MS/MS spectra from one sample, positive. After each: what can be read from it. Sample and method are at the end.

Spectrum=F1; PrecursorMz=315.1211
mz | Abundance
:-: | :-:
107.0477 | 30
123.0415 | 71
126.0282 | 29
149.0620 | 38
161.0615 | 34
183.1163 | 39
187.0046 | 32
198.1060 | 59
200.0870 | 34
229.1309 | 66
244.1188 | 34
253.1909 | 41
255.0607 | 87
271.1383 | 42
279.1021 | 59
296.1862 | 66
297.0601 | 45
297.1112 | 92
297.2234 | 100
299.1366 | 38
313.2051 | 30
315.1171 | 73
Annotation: Best ion formula, uncertain: C18H19O5+. Much of the strong signal is not assigned to this ion. Retention 211 s.

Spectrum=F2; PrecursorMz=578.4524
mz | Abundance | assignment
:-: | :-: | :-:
171.1436 | 1 | 
182.1180 | 1 | 
188.1763 | 1 | 
394.3041 | 1 | 
412.3186 | 2 | 
413.3312 | 1 | 
430.3311 | 5 | C27H44NO3+
431.3372 | 1 | 
432.3416 | 1 | 
448.2495 | 1 | 
448.3421 | 29 | 
449.3466 | 7 | 
450.3426 | 1 | 
542.4254 | 1 | 
542.4697 | 1 | 
543.4274 | 1 | 
560.4385 | 3 | C33H58N3O4+ loss of H2O
561.4380 | 3 | 
575.2865 | 1 | 
576.2470 | 1 | 
576.2823 | 2 | 
578.4520 | 100 | precursor
Annotation: [M+H]+ of C33H59N3O5; best candidate, uncertain: CC(=O)NCCCCNCCCNC(=O)CCC(C)C1CCC2C3C(O)C(O)C4CC(O)CCC4(C)C3CCC12C. Retention 212 s.
Chance of each structure for C33H59N3O5 [M+H]+: 58% CC(=O)NCCCCNCCCNC(=O)CCC(C)C1CCC2C3C(O)C(O)C4CC(O)CCC4(C)C3CCC12C; 5% N-acetyl-spermidine-CA, CC(=O)NCCCCNCCCNC(=O)CCC(C)C1CCC2C3C(O)CC4CC(O)CCC4(C)C3CC(O)C12C; 3% CC(=O)NCCCNCCCCNC(=O)CCC(C)C1CCC2C3C(O)CC4CC(O)CCC4(C)C3CC(O)C12C (in silico); 34% none of these

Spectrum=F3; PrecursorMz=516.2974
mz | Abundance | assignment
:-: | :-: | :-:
126.0214 | 44 | C2H8NO3S+
147.1156 | 6 | C11H15+
159.1158 | 9 | C12H15+
184.0704 | 8 | 
211.1472 | 6 | C16H19+
213.1676 | 5 | 
319.2473 | 7 | C17H35O5+
337.2495 | 19 | C24H33O+
338.2553 | 9 | 
355.2643 | 9 | C21H39O2S+
448.3413 | 94 | 
449.3435 | 20 | 
462.2639 | 29 | C26H40NO4S+ loss of 3 H2O
480.2765 | 100 | C26H42NO5S+ loss of 2 H2O
481.2815 | 18 | 
482.2795 | 8 | 
496.2813 | 6 | 
498.2867 | 9 | C26H44NO6S+ loss of H2O
513.2705 | 6 | 
513.3254 | 7 | 
514.2509 | 7 | 
514.2850 | 11 | 
Annotation: [M+H]+ of C26H45NO7S; best candidate, uncertain: taurohyocholic acid, CC(CCC(=O)NCCS(=O)(=O)O)C1CCC2C3C(O)C(O)C4CC(O)CCC4(C)C3CCC12C. Likely class: Steroids and steroid derivatives. This scan alone may not settle the call. Retention 218 s.
Chance of each structure for C26H45NO7S [M+H]+: 53% taurohyocholic acid, CC(CCC(=O)NCCS(=O)(=O)O)C1CCC2C3C(O)C(O)C4CC(O)CCC4(C)C3CCC12C; 6% CC(CCC(=O)NCCS(=O)(=O)O)C1CCC2C3CC(O)C4CC(O)CCC4(C)C3CC(O)C12C; 4% CC(CCC(=O)NCCS(=O)(=O)O)C1CCC2C3(O)CCC4CC(O)CCC4(C)C3CC(O)C12C; 37% none of these

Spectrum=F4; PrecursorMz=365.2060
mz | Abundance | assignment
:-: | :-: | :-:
136.0742 | 5 | C8H10NO+
138.0922 | 8 | 
148.0759 | 13 | C9H10NO+
150.0549 | 19 | C8H8NO2+
154.0845 | 5 | C8H12NO2+
164.0695 | 8 | C9H10NO2+
166.0855 | 44 | C9H12NO2+
192.0649 | 4 | C10H10NO3+
194.0817 | 6 | 
231.1493 | 5 | C14H19N2O+
233.1310 | 4 | C18H17+
238.1065 | 100 | C12H16NO4+
239.1114 | 17 | 
259.1407 | 7 | 
273.1126 | 8 | 
273.1550 | 14 | 
291.1696 | 36 | C16H23N2O3+ loss of C3H6O2
301.1551 | 11 | 
319.1634 | 53 | C17H23N2O4+ loss of C2H6O
320.1641 | 9 | 
347.1496 | 10 | 
365.2035 | 8 | precursor
Annotation: Best ion formula, uncertain: C19H29N2O5+. Retention 219 s.

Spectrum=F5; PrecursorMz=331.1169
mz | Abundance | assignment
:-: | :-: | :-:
99.0819 | 4 | 
138.0932 | 3 | 
149.0559 | 5 | 
211.0742 | 96 | C14H11O2+
212.0776 | 18 | 
225.0921 | 10 | 
227.1162 | 4 | 
253.0843 | 100 | C16H13O3+ loss of C2H6O3
254.0867 | 14 | 
255.0931 | 5 | 
267.1062 | 3 | 
271.0966 | 75 | C16H15O4+ loss of C2H4O2
272.0992 | 15 | 
273.1145 | 3 | 
285.1097 | 3 | 
295.0941 | 5 | C18H15O4+ loss of 2 H2O
295.2242 | 4 | 
308.0909 | 4 | 
313.1071 | 23 | C18H17O5+ loss of H2O
315.1929 | 3 | 
329.1889 | 4 | 
329.2480 | 3 | 
Annotation: C18H19O6+; most likely C18H18O6 as [M+H]+. No structure assigned. Retention 220 s.
Chance of each structure for C18H18O6 [M+H]+: 30% O=C(O)CCc1ccc(O)c(-c2cc(CCC(=O)O)ccc2O)c1; 22% O=C(O)CCc1ccc(Oc2cc(CCC(=O)O)ccc2O)cc1; 48% none of these

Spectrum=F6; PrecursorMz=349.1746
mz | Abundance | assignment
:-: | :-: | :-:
138.0619 | 7 | 
169.0888 | 10 | C12H11N+•
201.1003 | 8 | C12H13N2O+
211.0751 | 7 | 
229.1323 | 21 | C14H17N2O+
257.1276 | 100 | C15H17N2O2+ loss of C3H8O3
258.1331 | 20 | 
272.0960 | 7 | 
285.1194 | 11 | 
287.1908 | 8 | 
293.2115 | 8 | 
295.2196 | 12 | 
303.1320 | 95 | C16H19N2O4+ loss of C2H6O
303.2235 | 8 | 
304.1353 | 11 | 
311.2142 | 8 | 
313.1091 | 24 | 
315.1936 | 8 | 
317.1692 | 10 | 
331.1153 | 11 | 
347.2664 | 12 | 
349.1722 | 7 | precursor
Annotation: Best ion formula, uncertain: C18H25N2O5+. Retention 221 s.

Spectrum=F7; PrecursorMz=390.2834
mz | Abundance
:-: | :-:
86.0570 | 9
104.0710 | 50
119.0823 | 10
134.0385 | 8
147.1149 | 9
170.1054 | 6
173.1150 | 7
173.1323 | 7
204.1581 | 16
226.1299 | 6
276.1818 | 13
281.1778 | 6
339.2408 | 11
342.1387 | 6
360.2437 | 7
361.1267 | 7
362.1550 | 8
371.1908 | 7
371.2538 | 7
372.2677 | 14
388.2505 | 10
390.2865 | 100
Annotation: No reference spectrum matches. Ranked ion formulas (unconfirmed): C20H40NO6+ (score 0.18, explains 32%). Fragments with one fitting formula: 173.1323 C13H17+, 104.0710 C4H10NO2+. Retention 223 s.

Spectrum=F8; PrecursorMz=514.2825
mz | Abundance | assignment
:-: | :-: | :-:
126.0210 | 26 | C2H8NO3S+
169.1006 | 8 | C13H13+
185.1327 | 8 | 
199.1494 | 10 | C12H23S+
208.0631 | 10 | C7H14NO4S+
225.1623 | 15 | C17H21+
227.1416 | 18 | C16H19O+
228.1462 | 8 | 
293.2263 | 7 | C19H33S+
317.2254 | 15 | C24H29+
335.2351 | 68 | C24H31O+
336.2392 | 13 | 
353.2446 | 26 | C24H33O2+
354.2522 | 8 | 
448.3436 | 14 | 
460.2513 | 39 | C26H38NO4S+ loss of 3 H2O
478.2610 | 59 | C26H40NO5S+ loss of 2 H2O
479.2694 | 15 | C26H41NO5S+•
496.2731 | 100 | C26H42NO6S+ loss of H2O
497.2745 | 23 | 
498.2845 | 13 | 
514.2786 | 42 | precursor
Annotation: C26H44NO7S+; most likely C26H43NO7S as [M+H]+. No structure assigned. Likely class: Steroids and steroid derivatives. Retention 226 s.
Chance of each structure for C26H43NO7S [M+H]+: 38% 7-oxo-taurodeoxycholate, CC(CCC(=O)NCCS(=O)(=O)O)C1CCC2C3C(=O)CC4CC(O)CCC4(C)C3CC(O)C12C; 4% CC(CCC(=O)NCCS(=O)(=O)O)C1CCC23C4C(CC(O)C12C)C1(C)CCC(O)CC1CC43O; 58% none of these

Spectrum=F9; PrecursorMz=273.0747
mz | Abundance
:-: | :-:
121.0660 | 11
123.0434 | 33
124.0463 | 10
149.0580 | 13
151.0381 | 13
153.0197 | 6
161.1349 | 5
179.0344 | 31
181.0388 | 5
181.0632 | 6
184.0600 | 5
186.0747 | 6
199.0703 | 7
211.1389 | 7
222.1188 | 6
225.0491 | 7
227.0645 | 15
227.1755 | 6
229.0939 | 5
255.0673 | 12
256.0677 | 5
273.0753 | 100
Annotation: C15H13O5+; most likely C15H12O5 as [M+H]+. No structure assigned. Retention 226 s.

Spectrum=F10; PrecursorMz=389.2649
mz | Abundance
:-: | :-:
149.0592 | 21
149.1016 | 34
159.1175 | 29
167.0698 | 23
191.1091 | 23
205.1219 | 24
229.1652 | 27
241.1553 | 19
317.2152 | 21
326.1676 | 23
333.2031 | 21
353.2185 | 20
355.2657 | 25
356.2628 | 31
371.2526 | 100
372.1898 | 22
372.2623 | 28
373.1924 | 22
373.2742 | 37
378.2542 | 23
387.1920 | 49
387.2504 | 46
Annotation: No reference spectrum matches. No formula scored well. Neutral losses: H2O to 371.2526, C4H8 to 333.2031. Retention 228 s.

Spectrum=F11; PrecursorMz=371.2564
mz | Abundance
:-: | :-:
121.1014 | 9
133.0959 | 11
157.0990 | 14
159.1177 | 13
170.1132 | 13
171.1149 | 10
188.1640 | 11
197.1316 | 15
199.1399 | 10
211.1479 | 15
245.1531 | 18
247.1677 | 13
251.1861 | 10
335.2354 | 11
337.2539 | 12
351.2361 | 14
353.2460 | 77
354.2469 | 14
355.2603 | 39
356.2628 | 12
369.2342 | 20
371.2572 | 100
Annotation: The ion is C24H35O3+. Retention 235 s.

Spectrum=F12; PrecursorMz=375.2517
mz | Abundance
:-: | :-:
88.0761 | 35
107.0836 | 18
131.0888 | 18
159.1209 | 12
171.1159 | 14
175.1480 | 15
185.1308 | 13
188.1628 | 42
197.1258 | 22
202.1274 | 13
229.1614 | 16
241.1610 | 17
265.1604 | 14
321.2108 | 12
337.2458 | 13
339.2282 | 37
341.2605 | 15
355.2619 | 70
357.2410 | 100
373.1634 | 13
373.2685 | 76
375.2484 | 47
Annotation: The ion is C23H35O4+. Much of the strong signal is not assigned to this ion. Retention 235 s.

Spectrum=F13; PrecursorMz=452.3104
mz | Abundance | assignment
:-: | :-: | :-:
110.0710 | 5 | C5H8N3+
117.0722 | 2 | 
126.0202 | 2 | 
140.0703 | 4 | C7H10NO2+
144.1016 | 7 | C7H14NO2+
156.0768 | 9 | C6H10N3O2+
159.1153 | 2 | C12H15+
163.1158 | 2 | 
185.1229 | 2 | 
201.1597 | 1 | C10H21N2O2+
289.2161 | 2 | C19H29O2+
376.2245 | 2 | C22H32O5+•
406.3054 | 11 | C23H40N3O3+ loss of CH2O2
407.3042 | 2 | 
431.3174 | 2 | 
432.3455 | 3 | 
433.3462 | 3 | 
450.2142 | 1 | 
450.2919 | 5 | 
450.3291 | 2 | 
450.3777 | 3 | 
452.3105 | 100 | precursor
Annotation: Best ion formula, uncertain: C24H42N3O5+. Retention 239 s.
Chance of each structure for C24H41N3O5 [M+H]+: 10% O=C(O)CCCCCCCCCCCCCCCCC(=O)NC(Cc1cnc[nH]1)C(=O)O (in silico); 90% none of these

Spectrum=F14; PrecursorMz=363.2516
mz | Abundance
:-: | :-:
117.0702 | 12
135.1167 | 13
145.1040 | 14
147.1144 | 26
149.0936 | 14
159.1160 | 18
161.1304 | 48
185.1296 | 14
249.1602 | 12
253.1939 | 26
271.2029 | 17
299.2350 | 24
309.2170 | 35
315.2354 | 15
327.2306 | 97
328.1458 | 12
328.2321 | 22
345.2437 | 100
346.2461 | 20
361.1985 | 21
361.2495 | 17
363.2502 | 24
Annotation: The ion is C22H35O4+. This scan alone may not settle the call. Retention 246 s.

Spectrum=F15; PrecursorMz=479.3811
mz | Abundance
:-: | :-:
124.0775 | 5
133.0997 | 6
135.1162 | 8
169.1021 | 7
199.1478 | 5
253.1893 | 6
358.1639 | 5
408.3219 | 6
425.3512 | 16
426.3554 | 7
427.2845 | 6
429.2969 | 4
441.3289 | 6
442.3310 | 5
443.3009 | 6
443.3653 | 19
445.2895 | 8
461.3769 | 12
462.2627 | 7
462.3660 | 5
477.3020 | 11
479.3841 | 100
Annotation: Best ion formula, uncertain: C28H51N2O4+. Retention 247 s.

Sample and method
Organism or sample type: Mus musculus
Mass spectrometer: Bruker impact HD (Q-TOF)
Preparation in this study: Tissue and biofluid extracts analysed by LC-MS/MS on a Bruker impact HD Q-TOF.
Time: embryonic day 17.5
Material: feces
Treatment: poly(I:C) (maternal immune stimulation)
Dataset: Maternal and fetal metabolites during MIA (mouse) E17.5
